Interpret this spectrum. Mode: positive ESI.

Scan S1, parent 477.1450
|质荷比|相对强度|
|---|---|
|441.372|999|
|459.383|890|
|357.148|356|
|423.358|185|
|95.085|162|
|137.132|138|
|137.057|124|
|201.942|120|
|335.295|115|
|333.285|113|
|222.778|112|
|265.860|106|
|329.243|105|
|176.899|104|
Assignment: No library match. No formula scored well. By mass alone: 137.132 C10H17+, 95.085 C7H11+. It comes off at 9.4 min.

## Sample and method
Sample origin: Homo sapiens
MS platform: LTQ Velos ETD
Sample: material: blood plasma; method: LC-MS/MS lipidomics, positive mode; clinical group: undiagnosed disease network participant (proband or relative)
Study: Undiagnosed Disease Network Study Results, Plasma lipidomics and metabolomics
